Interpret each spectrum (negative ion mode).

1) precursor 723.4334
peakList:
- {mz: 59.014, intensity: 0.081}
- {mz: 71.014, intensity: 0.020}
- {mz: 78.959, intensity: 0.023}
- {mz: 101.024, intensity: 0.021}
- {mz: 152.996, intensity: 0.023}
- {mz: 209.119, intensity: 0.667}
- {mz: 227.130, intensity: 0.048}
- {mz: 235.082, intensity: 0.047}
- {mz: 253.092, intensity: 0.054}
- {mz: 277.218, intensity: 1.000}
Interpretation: Fragments with one fitting formula: 59.014 C2H3O2-. Tentative formulas, best first: C40H59N4O8- (score 0.11, explains 80%). CE 27.5.

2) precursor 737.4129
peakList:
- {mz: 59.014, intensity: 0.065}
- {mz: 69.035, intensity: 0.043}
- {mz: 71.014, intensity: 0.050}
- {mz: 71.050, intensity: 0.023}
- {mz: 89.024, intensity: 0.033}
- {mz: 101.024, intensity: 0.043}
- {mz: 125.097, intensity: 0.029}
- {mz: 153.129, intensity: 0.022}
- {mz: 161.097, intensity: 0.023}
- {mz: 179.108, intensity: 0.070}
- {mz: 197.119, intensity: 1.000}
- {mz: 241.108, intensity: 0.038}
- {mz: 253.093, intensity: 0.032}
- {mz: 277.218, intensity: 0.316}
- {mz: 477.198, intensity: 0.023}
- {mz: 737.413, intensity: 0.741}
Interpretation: Likely formula C39H62O13 ([M-H]-, ion C39H61O13-). CE 27.5.

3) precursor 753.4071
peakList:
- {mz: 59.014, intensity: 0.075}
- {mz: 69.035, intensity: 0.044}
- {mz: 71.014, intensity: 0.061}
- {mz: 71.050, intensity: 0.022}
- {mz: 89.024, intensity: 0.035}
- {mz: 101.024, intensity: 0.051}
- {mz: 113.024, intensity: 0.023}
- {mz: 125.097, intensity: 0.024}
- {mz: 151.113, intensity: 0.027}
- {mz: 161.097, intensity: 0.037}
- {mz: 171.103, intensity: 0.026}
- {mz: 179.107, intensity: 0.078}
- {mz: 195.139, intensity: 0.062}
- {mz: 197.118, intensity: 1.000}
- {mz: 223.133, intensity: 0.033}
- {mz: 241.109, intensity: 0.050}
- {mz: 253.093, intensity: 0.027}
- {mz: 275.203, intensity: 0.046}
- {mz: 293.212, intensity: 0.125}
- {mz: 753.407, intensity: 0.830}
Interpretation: Assigned ions: 293.212 C18H29O3-, 197.118 C11H17O3-, 179.107 C11H15O2-. Ion formula probably C39H61O14-. CE 27.5.

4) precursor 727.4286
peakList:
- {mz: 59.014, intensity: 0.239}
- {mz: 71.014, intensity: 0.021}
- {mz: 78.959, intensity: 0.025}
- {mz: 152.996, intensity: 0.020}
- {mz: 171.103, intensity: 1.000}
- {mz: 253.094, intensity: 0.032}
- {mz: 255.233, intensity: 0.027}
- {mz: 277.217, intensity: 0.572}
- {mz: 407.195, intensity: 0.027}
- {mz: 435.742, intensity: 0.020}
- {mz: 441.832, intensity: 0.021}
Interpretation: Peaks explained: 277.217 C18H29O2-, 171.103 C9H15O3-. Likely formula C38H64O13 ([M-H]-, ion C38H63O13-). CE 27.5.

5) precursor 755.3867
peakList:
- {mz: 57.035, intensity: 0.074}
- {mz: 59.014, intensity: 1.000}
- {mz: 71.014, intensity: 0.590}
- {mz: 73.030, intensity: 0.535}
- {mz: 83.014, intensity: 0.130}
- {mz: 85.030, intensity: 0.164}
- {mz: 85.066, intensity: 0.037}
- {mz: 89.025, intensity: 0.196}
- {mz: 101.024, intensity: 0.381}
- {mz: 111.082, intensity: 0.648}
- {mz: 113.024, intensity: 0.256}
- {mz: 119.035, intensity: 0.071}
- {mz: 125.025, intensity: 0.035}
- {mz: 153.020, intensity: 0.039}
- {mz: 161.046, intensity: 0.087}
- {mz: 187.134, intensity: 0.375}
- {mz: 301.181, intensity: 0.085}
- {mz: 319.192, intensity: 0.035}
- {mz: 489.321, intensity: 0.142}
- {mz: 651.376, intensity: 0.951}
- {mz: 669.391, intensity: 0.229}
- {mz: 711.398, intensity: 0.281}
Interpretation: Losses from the precursor: CO2 to 711.398. Assigned ions: 651.376 C35H55O11-, 111.082 C7H11O-, 59.014 C2H3O2-. Ion formula probably C38H59O15-. CE 27.5.

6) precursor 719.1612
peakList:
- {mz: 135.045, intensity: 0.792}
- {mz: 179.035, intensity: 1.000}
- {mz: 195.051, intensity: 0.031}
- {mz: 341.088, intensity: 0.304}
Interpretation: Ion formula probably C36H31O16-. CE 27.5.

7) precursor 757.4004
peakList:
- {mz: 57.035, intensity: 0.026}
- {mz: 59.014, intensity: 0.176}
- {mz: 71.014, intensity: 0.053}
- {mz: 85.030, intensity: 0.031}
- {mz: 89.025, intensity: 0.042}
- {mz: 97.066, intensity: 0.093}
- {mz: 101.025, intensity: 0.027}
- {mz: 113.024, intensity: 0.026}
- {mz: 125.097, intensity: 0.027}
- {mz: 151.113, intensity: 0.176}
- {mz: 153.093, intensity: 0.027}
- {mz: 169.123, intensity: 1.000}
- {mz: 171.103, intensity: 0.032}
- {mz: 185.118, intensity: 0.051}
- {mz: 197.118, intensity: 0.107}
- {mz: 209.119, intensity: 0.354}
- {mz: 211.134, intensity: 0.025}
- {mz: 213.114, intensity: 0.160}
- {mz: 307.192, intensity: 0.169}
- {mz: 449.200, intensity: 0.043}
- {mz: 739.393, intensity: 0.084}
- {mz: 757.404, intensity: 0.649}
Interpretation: Main product ions: 209.119 C12H17O3-, 169.123 C10H17O2-. Likely formula C38H62O15 ([M-H]-, ion C38H61O15-). CE 27.5.

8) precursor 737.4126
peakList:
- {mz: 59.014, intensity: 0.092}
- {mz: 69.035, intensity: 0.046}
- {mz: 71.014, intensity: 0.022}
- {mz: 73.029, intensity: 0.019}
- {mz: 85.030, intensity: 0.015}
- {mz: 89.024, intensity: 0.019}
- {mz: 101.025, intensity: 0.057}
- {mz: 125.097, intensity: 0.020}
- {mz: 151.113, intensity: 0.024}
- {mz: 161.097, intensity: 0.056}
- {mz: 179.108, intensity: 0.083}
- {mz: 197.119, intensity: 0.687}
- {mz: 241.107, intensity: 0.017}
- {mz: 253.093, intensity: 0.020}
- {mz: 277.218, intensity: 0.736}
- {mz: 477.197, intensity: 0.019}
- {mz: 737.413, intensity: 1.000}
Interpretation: Fragments: 277.218 C18H29O2-, 197.119 C11H17O3-, 179.108 C11H15O2-, 161.097 C11H13O-, 101.025 C4H5O3-, 59.014 C2H3O2-. Likely formula C39H62O13 ([M-H]-, ion C39H61O13-). CE 27.5.

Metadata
Species named by the depositors: Alsophila spinulosa
Instrument: Q Exactive
Data set: Reference metabolome of Alsophila spinulosa, several tissues, redundant spectra removed
